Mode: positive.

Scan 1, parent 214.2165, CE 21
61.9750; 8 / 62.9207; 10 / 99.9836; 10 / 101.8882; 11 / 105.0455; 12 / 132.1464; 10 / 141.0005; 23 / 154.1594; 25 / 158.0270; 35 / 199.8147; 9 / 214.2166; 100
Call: Best ion formula, uncertain: C13H28NO+. The spectrum may be mixed. It comes off at 1778 s.

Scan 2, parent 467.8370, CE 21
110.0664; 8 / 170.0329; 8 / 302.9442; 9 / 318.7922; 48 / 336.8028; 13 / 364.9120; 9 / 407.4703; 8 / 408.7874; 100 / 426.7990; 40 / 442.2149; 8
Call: Reads as inorganic or metal-containing ion. It comes off at 1778 s.

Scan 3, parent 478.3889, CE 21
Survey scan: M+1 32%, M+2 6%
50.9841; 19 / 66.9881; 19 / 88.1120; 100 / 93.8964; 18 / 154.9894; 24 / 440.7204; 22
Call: Best ion formula, uncertain: C29H52NO4+. Some main peaks are unassigned, so the spectrum may be mixed. It comes off at 1778 s.

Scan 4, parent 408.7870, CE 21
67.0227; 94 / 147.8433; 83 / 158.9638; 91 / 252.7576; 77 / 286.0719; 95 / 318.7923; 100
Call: Reads as inorganic or metal-containing ion. It comes off at 1779 s.

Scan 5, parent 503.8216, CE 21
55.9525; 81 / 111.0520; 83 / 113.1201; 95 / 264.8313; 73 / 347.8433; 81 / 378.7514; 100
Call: Reads as inorganic or metal-containing ion. It comes off at 1779 s.

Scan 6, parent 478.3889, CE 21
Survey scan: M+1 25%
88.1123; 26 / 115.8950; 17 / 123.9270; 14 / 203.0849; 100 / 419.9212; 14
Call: Ion formula C29H52NO4+; adduct and structure open. It comes off at 1779 s.

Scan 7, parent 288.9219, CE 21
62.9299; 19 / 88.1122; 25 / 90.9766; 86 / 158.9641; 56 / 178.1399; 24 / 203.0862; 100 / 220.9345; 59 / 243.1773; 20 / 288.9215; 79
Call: Reads as inorganic or metal-containing ion. It comes off at 1780 s.

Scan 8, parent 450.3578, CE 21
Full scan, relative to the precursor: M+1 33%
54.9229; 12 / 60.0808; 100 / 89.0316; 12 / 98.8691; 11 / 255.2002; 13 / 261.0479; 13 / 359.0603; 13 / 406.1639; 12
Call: Best ion formula, uncertain: C27H48NO4+. A better scan would help confirm this. It comes off at 1780 s.
Peaks:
- 60.0808 = C3H10N+

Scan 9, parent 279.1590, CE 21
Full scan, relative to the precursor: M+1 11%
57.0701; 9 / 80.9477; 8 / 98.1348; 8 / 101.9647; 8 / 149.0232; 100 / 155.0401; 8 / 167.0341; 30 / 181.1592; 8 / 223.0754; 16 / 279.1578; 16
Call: Tentatively MEHP, CCCCC(CC)COC(=O)c1ccccc1C(=O)O (C16H22O4, [M+H]+). It comes off at 1780 s.
Chance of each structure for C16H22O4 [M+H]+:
- MEHP, CCCCC(CC)COC(=O)c1ccccc1C(=O)O (64%)
- Octyl hydrogen phthalate, CCCCCCCCOC(=O)c1ccccc1C(=O)O (4%)
- something else (32%)
Peaks:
- 279.1578 = precursor
- 181.1592 = C12H21O+
- 167.0341 = C8H7O4+
- 149.0232 = C8H5O3+
- 57.0701 = C4H9+

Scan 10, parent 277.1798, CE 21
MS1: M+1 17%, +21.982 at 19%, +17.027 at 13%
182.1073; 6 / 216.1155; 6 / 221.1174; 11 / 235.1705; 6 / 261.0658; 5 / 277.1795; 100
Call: Best ion formula, uncertain: C17H25O3+. It comes off at 1780 s.

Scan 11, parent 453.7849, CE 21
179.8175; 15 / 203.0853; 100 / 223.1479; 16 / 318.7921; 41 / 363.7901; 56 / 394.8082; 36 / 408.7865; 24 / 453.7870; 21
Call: Reads as inorganic or metal-containing ion. A better scan would help confirm this. The spectrum may be mixed. It comes off at 1781 s.

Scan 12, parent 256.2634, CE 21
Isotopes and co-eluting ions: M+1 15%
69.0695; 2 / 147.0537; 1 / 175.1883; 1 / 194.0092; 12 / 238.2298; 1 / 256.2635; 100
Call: Best ion formula, uncertain: C16H34NO+. It comes off at 1781 s.

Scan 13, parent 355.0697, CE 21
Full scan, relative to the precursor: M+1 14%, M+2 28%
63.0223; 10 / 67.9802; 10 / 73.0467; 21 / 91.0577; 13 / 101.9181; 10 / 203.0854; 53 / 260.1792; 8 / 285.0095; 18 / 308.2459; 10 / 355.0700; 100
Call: Reads as siloxane background ion. It comes off at 1781 s.

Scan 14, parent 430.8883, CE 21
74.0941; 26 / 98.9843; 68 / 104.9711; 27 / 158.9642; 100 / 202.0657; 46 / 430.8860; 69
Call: Reads as inorganic or metal-containing ion. The spectrum may be mixed. It comes off at 1782 s.

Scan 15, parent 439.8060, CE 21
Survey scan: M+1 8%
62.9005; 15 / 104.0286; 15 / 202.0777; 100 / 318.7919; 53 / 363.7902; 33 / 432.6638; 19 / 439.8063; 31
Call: Reads as inorganic or metal-containing ion. A better scan would help confirm this. It comes off at 1783 s.

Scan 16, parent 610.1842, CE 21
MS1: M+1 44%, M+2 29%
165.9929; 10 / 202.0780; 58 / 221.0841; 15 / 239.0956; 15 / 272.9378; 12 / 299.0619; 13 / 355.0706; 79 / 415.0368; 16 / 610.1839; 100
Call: Reads as siloxane background ion. It comes off at 1783 s.

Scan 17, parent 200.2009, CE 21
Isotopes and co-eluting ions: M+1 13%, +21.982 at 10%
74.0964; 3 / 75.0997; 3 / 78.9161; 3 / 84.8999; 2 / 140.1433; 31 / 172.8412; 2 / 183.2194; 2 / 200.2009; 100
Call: Ion formula C12H26NO+; adduct and structure open. A better scan would help confirm this. It comes off at 1783 s.
Peaks:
- 200.2009 = precursor
- 140.1433 = C9H18N+
- 74.0964 = C4H12N+

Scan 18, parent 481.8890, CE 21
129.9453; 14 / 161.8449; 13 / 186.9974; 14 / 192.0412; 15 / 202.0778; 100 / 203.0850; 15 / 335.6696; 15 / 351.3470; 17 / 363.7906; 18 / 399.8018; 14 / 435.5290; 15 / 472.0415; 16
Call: Reads as inorganic or metal-containing ion. A better scan would help confirm this. It comes off at 1783 s.

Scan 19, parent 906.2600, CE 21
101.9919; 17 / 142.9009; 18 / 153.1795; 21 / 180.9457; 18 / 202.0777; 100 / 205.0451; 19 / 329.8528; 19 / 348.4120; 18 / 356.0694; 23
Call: Reads as siloxane background ion. A better scan would help confirm this. It comes off at 1783 s.

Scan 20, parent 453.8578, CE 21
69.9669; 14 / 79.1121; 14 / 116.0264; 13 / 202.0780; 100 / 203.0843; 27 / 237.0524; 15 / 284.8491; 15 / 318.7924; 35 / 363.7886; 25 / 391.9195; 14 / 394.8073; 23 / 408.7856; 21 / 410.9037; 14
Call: Reads as inorganic or metal-containing ion. A better scan would help confirm this. It comes off at 1784 s.

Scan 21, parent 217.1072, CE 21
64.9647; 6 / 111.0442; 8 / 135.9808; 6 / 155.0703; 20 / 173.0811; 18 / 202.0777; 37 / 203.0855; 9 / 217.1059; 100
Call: Best ion formula, uncertain: C10H17O5+. The call may need more than this one scan. It comes off at 1785 s.

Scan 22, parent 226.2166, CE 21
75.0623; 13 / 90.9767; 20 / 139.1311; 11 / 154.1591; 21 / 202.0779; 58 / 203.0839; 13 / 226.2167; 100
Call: Best ion formula, uncertain: C14H28NO+. A better scan would help confirm this. The spectrum may be mixed. It comes off at 1785 s.

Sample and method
Organism: Homo sapiens; human cytomegalovirus
MS platform: Thermo Orbitrap Exploris 240
Time: 72 hours post infection
Material: cultured primary fibroblast cells
Method: positive mode, reversed phase C18
Dose: 100 ug/mL
Treatment: HCMV infection with phosphonoacetic acid
Strain: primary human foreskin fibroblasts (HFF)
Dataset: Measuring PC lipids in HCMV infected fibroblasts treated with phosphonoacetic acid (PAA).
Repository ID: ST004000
